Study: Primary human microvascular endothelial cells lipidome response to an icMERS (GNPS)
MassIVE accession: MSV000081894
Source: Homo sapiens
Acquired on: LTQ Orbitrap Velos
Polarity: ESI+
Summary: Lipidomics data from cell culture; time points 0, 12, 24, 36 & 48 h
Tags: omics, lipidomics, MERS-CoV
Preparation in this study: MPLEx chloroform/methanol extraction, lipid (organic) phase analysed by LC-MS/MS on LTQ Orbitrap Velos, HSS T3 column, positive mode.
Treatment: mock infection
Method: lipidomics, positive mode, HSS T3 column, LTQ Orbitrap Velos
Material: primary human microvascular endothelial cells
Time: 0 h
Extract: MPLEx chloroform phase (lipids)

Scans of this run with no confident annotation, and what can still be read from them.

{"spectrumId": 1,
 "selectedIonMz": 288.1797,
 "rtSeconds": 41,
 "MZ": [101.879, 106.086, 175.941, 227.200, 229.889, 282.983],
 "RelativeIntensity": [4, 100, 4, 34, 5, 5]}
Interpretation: Ion formula probably C14H26NO5+. Confidence 0.74.
Peak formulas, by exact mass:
  106.086 = C4H12NO2+ (C10H14O3 lost)

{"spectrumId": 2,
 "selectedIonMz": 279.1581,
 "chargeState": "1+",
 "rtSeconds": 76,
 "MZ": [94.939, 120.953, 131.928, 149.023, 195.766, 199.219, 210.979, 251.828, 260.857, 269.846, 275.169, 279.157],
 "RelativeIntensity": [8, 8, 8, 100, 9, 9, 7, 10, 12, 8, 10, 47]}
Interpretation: Likely formula C16H22O4 ([M+H]+, ion C16H23O4+). Likely class: Benzene and substituted derivatives. Confidence 0.89.
Peak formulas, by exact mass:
  279.157 = C16H23O4+ precursor
  149.023 = C8H5O3+ (C8H18O lost)
Ranked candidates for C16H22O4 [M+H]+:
  Octyl hydrogen phthalate, CCCCCCCCOC(=O)c1ccccc1C(=O)O 0.30
  Diisobutyl phthalate, CC(C)COC(=O)c1ccccc1C(=O)OCC(C)C 0.04
  Dibutyl phthalate, CCCCOC(=O)c1ccccc1C(=O)OCCCC 0.04
  other 0.62

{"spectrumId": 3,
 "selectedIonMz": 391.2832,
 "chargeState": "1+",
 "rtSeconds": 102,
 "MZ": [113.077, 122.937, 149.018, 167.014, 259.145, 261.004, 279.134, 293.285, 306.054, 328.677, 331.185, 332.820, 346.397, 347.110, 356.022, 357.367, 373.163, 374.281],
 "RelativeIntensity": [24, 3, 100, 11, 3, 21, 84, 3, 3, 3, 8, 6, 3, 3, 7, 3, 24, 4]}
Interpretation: Ion formula probably C24H39O4+. Much of the strong signal is not assigned to this ion.

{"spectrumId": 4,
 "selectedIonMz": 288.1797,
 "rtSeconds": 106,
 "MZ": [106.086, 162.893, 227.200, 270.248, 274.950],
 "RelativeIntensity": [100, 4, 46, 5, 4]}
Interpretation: The ion is C14H26NO5+. This scan alone may not settle the call. Confidence 0.91.
Peak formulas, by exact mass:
  106.086 = C4H12NO2+ (C10H14O3 lost)

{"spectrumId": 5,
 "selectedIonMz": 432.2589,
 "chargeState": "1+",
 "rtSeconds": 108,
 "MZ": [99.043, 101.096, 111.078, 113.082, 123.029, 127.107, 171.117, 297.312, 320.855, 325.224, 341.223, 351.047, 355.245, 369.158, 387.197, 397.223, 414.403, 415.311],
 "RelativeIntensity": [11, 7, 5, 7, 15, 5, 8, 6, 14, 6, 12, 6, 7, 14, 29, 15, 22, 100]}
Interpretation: Precursor loses H2O + NH3 to 397.223. Small ions: 171.117 C13H15+, 113.082 C4H9N4+.

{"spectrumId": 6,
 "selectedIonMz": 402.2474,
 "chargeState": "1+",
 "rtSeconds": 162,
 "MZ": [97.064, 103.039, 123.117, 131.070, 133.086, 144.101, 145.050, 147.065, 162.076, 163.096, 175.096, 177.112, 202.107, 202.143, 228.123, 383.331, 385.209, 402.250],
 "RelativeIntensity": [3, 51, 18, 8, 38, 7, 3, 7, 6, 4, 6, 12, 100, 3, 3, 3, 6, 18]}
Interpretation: Ion formula probably C20H36NO7+. Confidence 0.51.
Peak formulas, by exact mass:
  402.250 = C20H36NO7+ precursor
  202.107 = C9H16NO4+
  177.112 = C8H17O4+
  175.096 = C8H15O4+
  162.076 = C6H12NO4+
  147.065 = C6H11O4+
  144.101 = C7H14NO2+
  133.086 = C6H13O3+
  131.070 = C6H11O3+
  123.117 = C9H15+
  103.039 = C4H7O3+

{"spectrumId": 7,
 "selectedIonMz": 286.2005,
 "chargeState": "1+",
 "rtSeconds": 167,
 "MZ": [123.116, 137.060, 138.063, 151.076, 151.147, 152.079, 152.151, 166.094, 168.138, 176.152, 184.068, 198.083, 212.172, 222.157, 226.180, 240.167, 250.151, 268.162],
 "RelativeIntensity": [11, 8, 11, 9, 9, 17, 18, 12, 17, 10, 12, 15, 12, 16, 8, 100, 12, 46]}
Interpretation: Ion formula probably C15H28NO4+. This scan alone may not settle the call. Much of the strong signal is not assigned to this ion.

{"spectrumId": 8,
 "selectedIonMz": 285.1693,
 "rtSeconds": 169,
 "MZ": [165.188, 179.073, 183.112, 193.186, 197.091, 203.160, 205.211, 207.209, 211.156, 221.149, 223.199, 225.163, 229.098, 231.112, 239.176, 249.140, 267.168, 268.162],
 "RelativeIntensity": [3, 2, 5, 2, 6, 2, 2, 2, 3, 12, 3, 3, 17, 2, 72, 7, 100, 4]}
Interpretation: The ion is C15H25O5+. This scan alone may not settle the call. Much of the strong signal is not assigned to this ion.

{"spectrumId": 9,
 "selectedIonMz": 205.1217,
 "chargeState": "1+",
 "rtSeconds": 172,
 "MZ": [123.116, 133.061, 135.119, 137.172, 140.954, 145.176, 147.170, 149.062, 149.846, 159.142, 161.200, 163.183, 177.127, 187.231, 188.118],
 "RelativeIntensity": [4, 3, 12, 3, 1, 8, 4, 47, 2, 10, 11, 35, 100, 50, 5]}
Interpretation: Ion formula probably C13H17O2+. Much of the strong signal is not assigned to this ion.

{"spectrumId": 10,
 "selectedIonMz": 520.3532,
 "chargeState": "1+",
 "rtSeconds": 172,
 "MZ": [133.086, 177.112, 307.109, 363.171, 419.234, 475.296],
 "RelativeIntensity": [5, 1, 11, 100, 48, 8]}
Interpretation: Likely formula C30H47O4P ([M+NH4]+, ion C30H51NO4P+). Confidence 0.75.
Peak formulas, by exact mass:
  475.296 = C28H44O4P+ (C2H7N lost)
  419.234 = C24H36O4P+ (C6H15N lost)
  363.171 = C20H28O4P+ (C10H23N lost)
  307.109 = C16H20O4P+
Ranked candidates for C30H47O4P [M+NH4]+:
  bis(2,4-ditert-butylphenyl) ethyl phosphate, CCOP(=O)(Oc1ccc(C(C)(C)C)cc1C(C)(C)C)Oc1ccc(C(C)(C)C)cc1C(C)(C)C 0.43
  other 0.57

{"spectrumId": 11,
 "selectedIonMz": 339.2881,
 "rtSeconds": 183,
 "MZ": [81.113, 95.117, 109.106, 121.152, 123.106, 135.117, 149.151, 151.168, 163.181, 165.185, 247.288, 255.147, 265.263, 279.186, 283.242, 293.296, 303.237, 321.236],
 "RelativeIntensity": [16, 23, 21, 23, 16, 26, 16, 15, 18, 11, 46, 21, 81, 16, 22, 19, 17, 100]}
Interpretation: Ion formula probably C21H39O3+. Much of the strong signal is not assigned to this ion.

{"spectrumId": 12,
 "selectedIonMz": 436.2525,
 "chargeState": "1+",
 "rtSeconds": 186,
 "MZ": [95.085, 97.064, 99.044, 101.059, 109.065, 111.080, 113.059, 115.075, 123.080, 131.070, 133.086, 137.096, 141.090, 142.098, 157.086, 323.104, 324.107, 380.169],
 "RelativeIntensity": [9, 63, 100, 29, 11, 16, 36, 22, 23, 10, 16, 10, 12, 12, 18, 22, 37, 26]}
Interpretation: Ion formula probably C20H38NO9+. Confidence 0.63.
Peak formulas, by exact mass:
  157.086 = C8H13O3+
  141.090 = C8H13O2+
  137.096 = C9H13O+
  133.086 = C6H13O3+
  131.070 = C6H11O3+
  123.080 = C8H11O+
  115.075 = C6H11O2+
  113.059 = C6H9O2+
  111.080 = C7H11O+
  109.065 = C7H9O+
  101.059 = C5H9O2+
  99.044 = C5H7O2+
  97.064 = C6H9O+
  95.085 = C7H11+

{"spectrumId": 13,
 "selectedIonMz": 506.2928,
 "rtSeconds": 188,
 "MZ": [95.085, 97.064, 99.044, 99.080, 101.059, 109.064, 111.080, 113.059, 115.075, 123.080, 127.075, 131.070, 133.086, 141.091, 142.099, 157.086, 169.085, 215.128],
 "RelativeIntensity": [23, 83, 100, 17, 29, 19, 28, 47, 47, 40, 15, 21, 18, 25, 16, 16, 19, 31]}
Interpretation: Small ions: 127.075 C7H11O2+, 95.085 C7H11+. Formula candidates: C24H44NO10+ (100% of fragment height).

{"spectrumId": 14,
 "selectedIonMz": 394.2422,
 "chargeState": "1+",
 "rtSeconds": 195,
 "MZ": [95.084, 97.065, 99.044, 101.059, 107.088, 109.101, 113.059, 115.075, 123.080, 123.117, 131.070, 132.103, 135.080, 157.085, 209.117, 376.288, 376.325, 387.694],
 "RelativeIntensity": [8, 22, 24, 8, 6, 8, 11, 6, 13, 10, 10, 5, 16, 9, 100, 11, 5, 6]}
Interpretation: Formula candidates: C18H36NO8+ (78% of fragment height). Under C18H36NO8+: main product ions: 209.117 C12H17O3+, 157.085 C8H13O3+, 135.080 C9H11O+, 131.070 C6H11O3+, 123.117 C9H15+, 123.080 C8H11O+, 115.075 C6H11O2+, 113.059 C6H9O2+, 109.101 C8H13+, 101.059 C5H9O2+, 99.044 C5H7O2+, 97.065 C6H9O+, 95.084 C7H11+.

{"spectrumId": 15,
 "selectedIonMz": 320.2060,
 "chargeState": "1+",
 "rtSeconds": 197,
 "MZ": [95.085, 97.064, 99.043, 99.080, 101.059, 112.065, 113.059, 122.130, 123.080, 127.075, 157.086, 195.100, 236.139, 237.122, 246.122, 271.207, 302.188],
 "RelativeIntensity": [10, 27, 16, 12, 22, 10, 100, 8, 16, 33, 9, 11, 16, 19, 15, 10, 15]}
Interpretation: Likely formula C15H26O6 ([M+NH4]+, ion C15H30NO6+). Confidence 0.72.
Peak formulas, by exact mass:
  236.139 = C14H20O3+•
  157.086 = C8H13O3+ (C7H17NO3 lost)
  127.075 = C7H11O2+ (C8H19NO4 lost)
  123.080 = C8H11O+ (C7H19NO5 lost)
  113.059 = C6H9O2+
  101.059 = C5H9O2+
  99.080 = C6H11O+
  99.043 = C5H7O2+
  97.064 = C6H9O+
  95.085 = C7H11+

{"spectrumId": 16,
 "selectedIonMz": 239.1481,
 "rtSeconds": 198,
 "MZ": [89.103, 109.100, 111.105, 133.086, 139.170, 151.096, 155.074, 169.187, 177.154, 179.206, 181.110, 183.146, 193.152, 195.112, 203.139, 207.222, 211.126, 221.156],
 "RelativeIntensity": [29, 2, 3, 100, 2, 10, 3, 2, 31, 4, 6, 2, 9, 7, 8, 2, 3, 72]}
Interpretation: Ion formula probably C10H23O6+. Much of the strong signal is not assigned to this ion.

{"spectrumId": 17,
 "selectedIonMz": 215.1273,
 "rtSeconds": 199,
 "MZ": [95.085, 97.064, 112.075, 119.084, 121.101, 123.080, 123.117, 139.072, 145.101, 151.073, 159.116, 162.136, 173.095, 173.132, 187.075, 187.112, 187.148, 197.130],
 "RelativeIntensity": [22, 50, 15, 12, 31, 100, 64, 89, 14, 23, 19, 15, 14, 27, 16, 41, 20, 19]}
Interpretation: Ion formula probably C11H19O4+. The call may need more than this one scan.

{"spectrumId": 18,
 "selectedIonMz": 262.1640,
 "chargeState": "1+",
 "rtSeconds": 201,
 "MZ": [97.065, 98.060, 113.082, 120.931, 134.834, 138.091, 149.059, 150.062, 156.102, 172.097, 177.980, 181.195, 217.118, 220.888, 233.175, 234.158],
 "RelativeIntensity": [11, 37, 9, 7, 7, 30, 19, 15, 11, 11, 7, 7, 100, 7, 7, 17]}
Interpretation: Small ions: 172.097 C8H14NO3+, 156.102 C8H14NO2+.

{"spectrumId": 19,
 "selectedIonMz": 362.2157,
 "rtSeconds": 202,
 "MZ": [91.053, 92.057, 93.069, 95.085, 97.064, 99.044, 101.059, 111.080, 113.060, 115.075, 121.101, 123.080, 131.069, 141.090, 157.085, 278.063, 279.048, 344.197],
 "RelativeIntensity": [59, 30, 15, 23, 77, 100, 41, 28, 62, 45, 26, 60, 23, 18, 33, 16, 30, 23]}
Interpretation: Likely formula C17H28O7 ([M+NH4]+, ion C17H32NO7+). Confidence 0.70.
Peak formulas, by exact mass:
  157.085 = C8H13O3+
  141.090 = C8H13O2+
  131.069 = C6H11O3+
  123.080 = C8H11O+
  121.101 = C9H13+
  115.075 = C6H11O2+
  113.060 = C6H9O2+
  111.080 = C7H11O+
  101.059 = C5H9O2+
  99.044 = C5H7O2+
  97.064 = C6H9O+
  95.085 = C7H11+
  93.069 = C7H9+
  91.053 = C7H7+
Ranked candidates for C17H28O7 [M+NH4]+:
  C=C(C)C(O)(C1COC(C)(C)O1)C(OC(C)=O)C1COC(C)(C)O1 0.06
  Monic acid A, CC(=CC(=O)O)CC1OCC(CC2OC2C(C)C(C)O)C(O)C1O 0.05
  other 0.89

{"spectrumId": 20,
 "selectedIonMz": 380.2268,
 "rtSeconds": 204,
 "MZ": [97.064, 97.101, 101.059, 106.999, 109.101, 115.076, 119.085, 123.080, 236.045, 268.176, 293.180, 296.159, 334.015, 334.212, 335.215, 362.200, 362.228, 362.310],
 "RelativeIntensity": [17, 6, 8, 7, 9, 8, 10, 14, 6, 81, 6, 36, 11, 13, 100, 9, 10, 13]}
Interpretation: Ion formula probably C17H34NO8+. Another ion of the same compound would help confirm this.

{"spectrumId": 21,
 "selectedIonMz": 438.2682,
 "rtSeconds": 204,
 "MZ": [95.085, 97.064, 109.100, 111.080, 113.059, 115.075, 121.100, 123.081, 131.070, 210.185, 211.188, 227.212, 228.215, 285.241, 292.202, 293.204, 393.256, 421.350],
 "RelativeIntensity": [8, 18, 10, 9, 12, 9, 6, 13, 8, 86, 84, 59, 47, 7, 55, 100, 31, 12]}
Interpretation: Small ions: 123.081 C8H11O+, 121.100 C9H13+, 111.080 C7H11O+, 109.100 C8H13+, 95.085 C7H11+.

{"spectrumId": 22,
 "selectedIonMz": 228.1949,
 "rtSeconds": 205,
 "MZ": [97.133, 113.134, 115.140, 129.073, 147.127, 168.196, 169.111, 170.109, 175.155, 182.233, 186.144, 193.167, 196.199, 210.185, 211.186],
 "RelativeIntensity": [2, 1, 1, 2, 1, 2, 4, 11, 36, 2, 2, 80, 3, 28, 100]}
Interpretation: The ion is C13H26NO2+. This scan alone may not settle the call. Much of the strong signal is not assigned to this ion.

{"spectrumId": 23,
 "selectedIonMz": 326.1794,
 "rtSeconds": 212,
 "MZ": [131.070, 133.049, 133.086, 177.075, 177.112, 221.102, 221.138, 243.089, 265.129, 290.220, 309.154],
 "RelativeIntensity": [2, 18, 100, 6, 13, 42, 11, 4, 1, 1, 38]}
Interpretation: [M+NH4]+ of C13H24O8; a weak lead is 1,3,6,9,12,15,18-heptaoxacycloicosan-2-one, O=C1OCCOCCOCCOCCOCCOCCO1 or something close to it. Confidence 0.51.
Peak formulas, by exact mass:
  309.154 = C13H25O8+ (NH3 lost)
  221.138 = C10H21O5+ (C3H7NO3 lost)
  221.102 = C9H17O6+ (C4H11NO2 lost)
  177.112 = C8H17O4+ (C5H11NO4 lost)
  177.075 = C7H13O5+ (C6H15NO3 lost)
  133.086 = C6H13O3+ (C7H15NO5 lost)
  133.049 = C5H9O4+ (C8H19NO4 lost)
Ranked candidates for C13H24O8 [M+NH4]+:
  1,3,6,9,12,15,18-heptaoxacycloicosan-2-one, O=C1OCCOCCOCCOCCOCCOCCO1 0.45
  1,4,7,10,13,16-hexaoxacyclooctadecane-2-carboxylic acid, O=C(O)C1COCCOCCOCCOCCOCCO1 0.05
  other 0.50

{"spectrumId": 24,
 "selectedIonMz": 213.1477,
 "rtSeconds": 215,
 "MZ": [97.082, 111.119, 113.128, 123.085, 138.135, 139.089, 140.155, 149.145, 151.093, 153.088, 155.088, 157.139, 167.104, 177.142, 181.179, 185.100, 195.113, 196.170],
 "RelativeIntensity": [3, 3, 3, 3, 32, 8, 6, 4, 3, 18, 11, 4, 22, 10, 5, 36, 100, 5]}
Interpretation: Ion formula probably C12H21O3+. This scan alone may not settle the call. Much of the strong signal is not assigned to this ion.

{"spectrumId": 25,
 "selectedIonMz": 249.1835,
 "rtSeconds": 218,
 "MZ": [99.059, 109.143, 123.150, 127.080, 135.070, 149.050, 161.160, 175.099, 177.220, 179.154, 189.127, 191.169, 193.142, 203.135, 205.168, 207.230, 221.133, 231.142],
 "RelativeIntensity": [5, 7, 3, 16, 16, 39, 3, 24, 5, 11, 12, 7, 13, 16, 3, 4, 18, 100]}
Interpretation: Ion formula probably C16H25O2+. This scan alone may not settle the call. Much of the strong signal is not assigned to this ion.
